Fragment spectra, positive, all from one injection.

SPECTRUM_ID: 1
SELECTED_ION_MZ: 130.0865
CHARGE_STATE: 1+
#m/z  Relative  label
60.056  28
72.081  71  C4H10N+
84.044  12  C4H6NO+
84.081  100  C5H10N+
85.084  5
97.076  4
112.112  10
114.103  24
130.087  39  C6H12NO2+ precursor
Assignment: [M+H]+ of C6H11NO2; best candidate, uncertain: Pipecolic acid, O=C(O)C1CCCCN1. Retention time: 0.2 min.
Chance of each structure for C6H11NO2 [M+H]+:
- Pipecolic acid, O=C(O)C1CCCCN1 (0.63)
- other (0.37)

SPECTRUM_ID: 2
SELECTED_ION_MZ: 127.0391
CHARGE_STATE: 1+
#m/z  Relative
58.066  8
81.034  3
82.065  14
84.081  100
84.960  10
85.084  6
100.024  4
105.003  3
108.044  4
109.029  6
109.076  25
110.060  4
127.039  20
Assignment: Small ions: 109.029 C6H5O2+. Retention time: 0.2 min.

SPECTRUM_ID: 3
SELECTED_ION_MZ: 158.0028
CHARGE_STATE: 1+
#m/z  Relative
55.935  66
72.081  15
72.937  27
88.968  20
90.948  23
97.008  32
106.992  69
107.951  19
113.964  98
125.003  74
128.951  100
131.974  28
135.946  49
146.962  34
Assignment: Reads as inorganic or metal-containing ion. This scan alone may not settle the call. Retention time: 0.1 min.

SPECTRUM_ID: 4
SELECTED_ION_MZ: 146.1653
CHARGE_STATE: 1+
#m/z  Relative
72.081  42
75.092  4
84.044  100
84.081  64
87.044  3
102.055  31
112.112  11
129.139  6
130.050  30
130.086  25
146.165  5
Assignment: Ion formula C7H20N3+; adduct and structure open. Some main peaks are unassigned, so the spectrum may be mixed. Retention time: 0.2 min.

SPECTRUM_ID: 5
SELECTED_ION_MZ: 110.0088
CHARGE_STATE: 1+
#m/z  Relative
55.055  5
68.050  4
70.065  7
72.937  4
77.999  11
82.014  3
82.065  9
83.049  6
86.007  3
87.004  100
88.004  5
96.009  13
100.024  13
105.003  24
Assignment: Likely magnesium adduct ion: MgC3H4NO2+. Retention time: 0.1 min.

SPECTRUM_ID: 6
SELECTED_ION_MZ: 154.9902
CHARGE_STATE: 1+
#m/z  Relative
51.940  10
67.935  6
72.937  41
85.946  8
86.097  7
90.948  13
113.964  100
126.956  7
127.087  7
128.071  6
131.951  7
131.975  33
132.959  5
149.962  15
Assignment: Reads as inorganic or metal-containing ion. Retention time: 0.2 min.

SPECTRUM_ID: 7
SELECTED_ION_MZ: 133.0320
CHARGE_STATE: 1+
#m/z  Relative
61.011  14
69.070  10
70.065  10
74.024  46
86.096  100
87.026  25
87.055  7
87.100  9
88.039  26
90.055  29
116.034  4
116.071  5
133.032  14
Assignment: Neutral losses: CH2O2 to 87.026. Small ions: 87.055 C3H7N2O+, 69.070 C5H9+. Retention time: 0.3 min.

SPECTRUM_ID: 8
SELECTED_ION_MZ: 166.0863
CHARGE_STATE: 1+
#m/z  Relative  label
84.960  84
102.970  15
120.081  100  C8H10N+
120.981  6
121.084  8
143.997  4
166.086  4  C9H12NO2+ precursor
Assignment: [M+H]+ of C9H11NO2; best candidate, uncertain: Phenylalanine, NC(Cc1ccccc1)C(=O)O. Retention time: 0.1 min.
Chance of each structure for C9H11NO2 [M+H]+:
- Phenylalanine, NC(Cc1ccccc1)C(=O)O (0.50)
- other (0.50)

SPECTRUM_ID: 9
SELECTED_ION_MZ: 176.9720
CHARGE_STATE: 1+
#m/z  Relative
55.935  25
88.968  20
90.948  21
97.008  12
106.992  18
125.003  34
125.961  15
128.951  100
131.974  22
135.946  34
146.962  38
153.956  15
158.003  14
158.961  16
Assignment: Reads as inorganic or metal-containing ion. Retention time: 0.1 min.

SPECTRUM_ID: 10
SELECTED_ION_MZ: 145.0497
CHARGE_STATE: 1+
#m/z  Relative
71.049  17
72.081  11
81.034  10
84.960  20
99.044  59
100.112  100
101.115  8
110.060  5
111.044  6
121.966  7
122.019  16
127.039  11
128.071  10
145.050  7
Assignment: Ion formula C6H9O4+; adduct and structure open. Some main peaks are unassigned, so the spectrum may be mixed. Retention time: 0.1 min.

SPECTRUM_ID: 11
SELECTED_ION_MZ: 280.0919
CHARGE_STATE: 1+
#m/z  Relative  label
70.065  18  C4H8N+
72.081  33  C4H10N+
84.081  36  C5H10N+
86.096  26  C5H12N+
104.107  80  C5H14NO+
118.086  22  C5H12NO2+
129.102  22
130.087  15  C6H12NO2+
164.930  39
216.123  40
221.018  100  C5H11NaO6P+
244.118  36
262.128  69
280.092  44  C8H20NNaO6P+ precursor
Assignment: [M+Na]+ of C8H20NO6P; best candidate, uncertain: Glycero-3-phosphocholine, C[N+](C)(C)CCOP(=O)([O-])OCC(O)CO. Retention time: 0.2 min.
Chance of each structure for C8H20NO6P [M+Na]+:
- Glycero-3-phosphocholine, C[N+](C)(C)CCOP(=O)([O-])OCC(O)CO (0.58)
- beta-glycerylphosphocholine, C[N+](C)(C)CCOP(=O)([O-])OC(CO)CO (0.05)
- other (0.37)

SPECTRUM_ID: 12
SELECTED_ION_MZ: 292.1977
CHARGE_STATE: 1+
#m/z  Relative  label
60.056  4
70.065  9  C4H8N+
72.081  5  C4H10N+
84.081  8  C5H10N+
96.922  5
98.919  4
112.896  12
114.893  16
118.086  100  C5H12NO2+
119.090  5
129.102  6  C6H13N2O+
165.988  5
175.119  48  C6H15N4O2+
196.878  12
Assignment: Tentative composition C11H26N5O4+. This ion alone may not settle the call. Retention time: 0.2 min.

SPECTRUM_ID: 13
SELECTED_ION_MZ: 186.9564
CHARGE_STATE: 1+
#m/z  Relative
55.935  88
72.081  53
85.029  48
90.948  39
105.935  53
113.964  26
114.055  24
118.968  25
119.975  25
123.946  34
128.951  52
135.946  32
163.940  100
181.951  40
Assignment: Reads as inorganic or metal-containing ion. Retention time: 0.1 min.

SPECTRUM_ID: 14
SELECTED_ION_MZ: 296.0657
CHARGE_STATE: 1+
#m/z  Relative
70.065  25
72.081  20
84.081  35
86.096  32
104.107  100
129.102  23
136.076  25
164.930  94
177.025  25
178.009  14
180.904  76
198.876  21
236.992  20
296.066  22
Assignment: Tentative composition C8H20KNO6P+. This ion alone may not settle the call. Retention time: 0.2 min.

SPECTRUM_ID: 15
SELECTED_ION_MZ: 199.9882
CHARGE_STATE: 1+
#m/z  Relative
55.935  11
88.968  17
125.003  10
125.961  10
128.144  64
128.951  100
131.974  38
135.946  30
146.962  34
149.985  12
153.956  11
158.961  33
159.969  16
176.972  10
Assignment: Reads as inorganic or metal-containing ion. Retention time: 0.1 min.

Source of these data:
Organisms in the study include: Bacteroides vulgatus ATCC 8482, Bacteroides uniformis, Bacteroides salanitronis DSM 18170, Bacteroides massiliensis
Mass spectrometer: Q Exactive
Preparation in this study: Bacterial cultures extracted from growth medium, analysed by untargeted LC-MS/MS on a Q Exactive.
Strain: Fusobacterium mortiferum
Time: 0 h
Treatment: bile acids added
Material: bacterial culture
Data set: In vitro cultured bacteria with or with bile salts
